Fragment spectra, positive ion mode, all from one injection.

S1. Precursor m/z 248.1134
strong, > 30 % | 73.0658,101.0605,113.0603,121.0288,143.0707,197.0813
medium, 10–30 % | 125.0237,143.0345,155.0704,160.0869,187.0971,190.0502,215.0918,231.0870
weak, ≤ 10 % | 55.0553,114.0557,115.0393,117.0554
Losses from the precursor: NH3 to 231.0870. By mass alone: 160.0869 C9H10N3+, 143.0345 C6H7O4+, 117.0554 C5H9O3+, 115.0393 C5H7O3+, 114.0557 C5H8NO2+, 113.0603 C6H9O2+, 101.0605 C5H9O2+. No confident formula. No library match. Retention time: 3.3 min.

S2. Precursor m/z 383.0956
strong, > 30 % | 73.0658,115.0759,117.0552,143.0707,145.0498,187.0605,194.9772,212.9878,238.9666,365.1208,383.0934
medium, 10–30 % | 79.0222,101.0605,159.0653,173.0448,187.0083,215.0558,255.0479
By mass alone: 117.0552 C5H9O3+, 115.0759 C6H11O2+, 101.0605 C5H9O2+. Ranked ion formulas (unconfirmed): C11H20N4O9P+ (76% of fragment height). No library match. Retention time: 3.3 min.

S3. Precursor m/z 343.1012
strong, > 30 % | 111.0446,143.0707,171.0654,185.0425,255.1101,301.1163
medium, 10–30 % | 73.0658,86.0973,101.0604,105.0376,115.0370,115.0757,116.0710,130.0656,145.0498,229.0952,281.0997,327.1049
By mass alone: 130.0656 C9H8N+, 116.0710 C5H10NO2+, 115.0757 C6H11O2+, 111.0446 C6H7O2+, 101.0604 C5H9O2+, 86.0973 C5H12N+. Possible markers: 130.0656 (indole methylene), 86.0973 (leucine or isoleucine immonium). No confident formula. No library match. Retention time: 3.3 min.

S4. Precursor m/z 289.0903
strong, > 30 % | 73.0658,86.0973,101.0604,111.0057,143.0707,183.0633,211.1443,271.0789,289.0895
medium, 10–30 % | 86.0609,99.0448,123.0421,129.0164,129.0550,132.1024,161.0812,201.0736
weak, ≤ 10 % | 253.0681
By mass alone: 129.0550 C6H9O3+, 101.0604 C5H9O2+, 99.0448 C5H7O2+, 86.0973 C5H12N+, 86.0609 C4H8NO+. Possible markers: 86.0973 (leucine or isoleucine immonium). No confident formula. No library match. Retention time: 3.3 min.

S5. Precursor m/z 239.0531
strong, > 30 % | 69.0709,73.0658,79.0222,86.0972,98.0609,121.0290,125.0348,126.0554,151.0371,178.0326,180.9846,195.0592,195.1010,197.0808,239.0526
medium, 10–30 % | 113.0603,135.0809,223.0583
By mass alone: 113.0603 C6H9O2+. No confident formula. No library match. Retention time: 3.3 min.

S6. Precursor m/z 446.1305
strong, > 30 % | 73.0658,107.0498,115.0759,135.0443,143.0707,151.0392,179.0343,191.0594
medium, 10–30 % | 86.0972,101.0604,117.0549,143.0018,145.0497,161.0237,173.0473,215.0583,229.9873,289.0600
By mass alone: 117.0549 C5H9O3+, 115.0759 C6H11O2+, 107.0498 C7H7O+, 101.0604 C5H9O2+, 86.0972 C5H12N+. No confident formula. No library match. Retention time: 3.3 min.

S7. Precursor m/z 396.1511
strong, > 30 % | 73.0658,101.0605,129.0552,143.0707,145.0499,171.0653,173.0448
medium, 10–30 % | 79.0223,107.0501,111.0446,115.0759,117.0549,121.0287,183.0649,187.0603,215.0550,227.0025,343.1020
By mass alone: 129.0552 C6H9O3+, 117.0549 C5H9O3+, 115.0759 C6H11O2+, 111.0446 C6H7O2+, 107.0501 C7H7O+, 101.0605 C5H9O2+. No confident formula. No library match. Retention time: 3.3 min.

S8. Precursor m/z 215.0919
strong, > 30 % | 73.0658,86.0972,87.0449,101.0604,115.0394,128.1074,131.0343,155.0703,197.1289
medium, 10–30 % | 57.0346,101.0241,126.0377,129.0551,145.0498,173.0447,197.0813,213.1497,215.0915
Losses from the precursor: H2O to 197.0813, C3H6 to 173.0447, C2H4O2 to 155.0703. By mass alone: 129.0551 C6H9O3+, 115.0394 C5H7O3+, 101.0604 C5H9O2+, 101.0241 C4H5O3+, 87.0449 C4H7O2+. No confident formula. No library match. Retention time: 3.3 min.

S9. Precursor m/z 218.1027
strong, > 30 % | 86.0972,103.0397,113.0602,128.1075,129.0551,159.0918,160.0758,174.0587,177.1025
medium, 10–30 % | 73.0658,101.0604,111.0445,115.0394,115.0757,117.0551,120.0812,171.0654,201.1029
By mass alone: 129.0551 C6H9O3+, 128.1075 C7H14NO+, 117.0551 C5H9O3+, 115.0757 C6H11O2+, 115.0394 C5H7O3+, 113.0602 C6H9O2+, 111.0445 C6H7O2+, 103.0397 C4H7O3+, 101.0604 C5H9O2+, 86.0972 C5H12N+. Possible markers: 86.0972 (leucine or isoleucine immonium). No confident formula. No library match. Retention time: 3.3 min.

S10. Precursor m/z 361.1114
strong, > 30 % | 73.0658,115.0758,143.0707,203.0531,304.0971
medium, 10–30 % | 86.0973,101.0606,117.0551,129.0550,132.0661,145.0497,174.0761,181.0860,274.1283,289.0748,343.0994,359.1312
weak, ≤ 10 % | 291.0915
By mass alone: 132.0661 C5H10NO3+, 129.0550 C6H9O3+, 117.0551 C5H9O3+, 115.0758 C6H11O2+, 101.0606 C5H9O2+, 86.0973 C5H12N+. Possible markers: 86.0973 (leucine or isoleucine immonium). No confident formula. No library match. Retention time: 3.3 min.

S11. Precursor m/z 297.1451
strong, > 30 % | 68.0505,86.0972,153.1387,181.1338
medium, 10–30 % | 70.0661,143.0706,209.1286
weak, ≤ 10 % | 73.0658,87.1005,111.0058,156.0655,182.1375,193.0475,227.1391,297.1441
By mass alone: 153.1387 C9H17N2+, 86.0972 C5H12N+. Possible markers: 86.0972 (leucine or isoleucine immonium). Ranked ion formulas (unconfirmed): C14H21N2O5+ (63% of fragment height). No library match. Retention time: 3.3 min.

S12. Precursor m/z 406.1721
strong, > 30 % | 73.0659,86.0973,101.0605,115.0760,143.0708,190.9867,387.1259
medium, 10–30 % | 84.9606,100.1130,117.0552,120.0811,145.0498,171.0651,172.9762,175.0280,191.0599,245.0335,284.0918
By mass alone: 120.0811 C8H10N+, 117.0552 C5H9O3+, 115.0760 C6H11O2+, 101.0605 C5H9O2+, 100.1130 C6H14N+, 86.0973 C5H12N+. Possible markers: 120.0811 (phenylalanine immonium), 86.0973 (leucine or isoleucine immonium). No confident formula. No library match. Retention time: 3.3 min.

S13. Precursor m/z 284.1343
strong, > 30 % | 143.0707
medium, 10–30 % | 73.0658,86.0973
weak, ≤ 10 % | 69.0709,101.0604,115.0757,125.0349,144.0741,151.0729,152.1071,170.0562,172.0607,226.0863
By mass alone: 170.0562 C6H8N3O3+, 101.0604 C5H9O2+, 86.0973 C5H12N+. Possible markers: 86.0973 (leucine or isoleucine immonium). Ranked ion formulas (unconfirmed): C10H22NO8+ (45% of fragment height). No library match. Retention time: 3.3 min.

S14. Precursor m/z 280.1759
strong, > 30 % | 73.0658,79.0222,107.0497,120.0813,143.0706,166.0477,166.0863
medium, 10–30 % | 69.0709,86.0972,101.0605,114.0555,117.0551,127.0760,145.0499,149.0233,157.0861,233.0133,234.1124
Ion formula probably C12H26NO6+. A better scan would help confirm this. Retention time: 3.3 min.
Peaks: 166.0863 C9H12NO2+ | 145.0499 C6H9O4+ | 127.0760 C7H11O2+ | 117.0551 C5H9O3+ | 107.0497 C7H7O+ | 101.0605 C5H9O2+ | 73.0658 C4H9O+ | 69.0709 C5H9+

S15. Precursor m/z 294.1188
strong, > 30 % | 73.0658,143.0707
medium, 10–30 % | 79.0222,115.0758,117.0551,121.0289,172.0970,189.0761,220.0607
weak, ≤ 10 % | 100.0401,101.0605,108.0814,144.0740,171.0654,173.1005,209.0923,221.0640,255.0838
Ion formula probably C11H20NO8+. A better scan would help confirm this. Retention time: 3.3 min.
Peaks: 189.0761 C8H13O5+ | 172.0970 C8H14NO3+ | 171.0654 C8H11O4+ | 121.0289 C7H5O2+ | 117.0551 C5H9O3+ | 115.0758 C6H11O2+ | 101.0605 C5H9O2+ | 73.0658 C4H9O+

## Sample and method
Organism or sample type: Fusarium fujikuroi
MS platform: Q Exactive
Study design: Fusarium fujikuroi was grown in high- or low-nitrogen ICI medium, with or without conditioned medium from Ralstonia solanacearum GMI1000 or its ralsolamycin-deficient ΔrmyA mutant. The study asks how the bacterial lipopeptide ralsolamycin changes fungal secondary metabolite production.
This injection: medium: high-nitrogen ICI medium (60 mM NH4NO3); material: culture extract; treatment: conditioned medium of R. solanacearum GMI1000 (ralsolamycin producer)
Data set: Fusarium
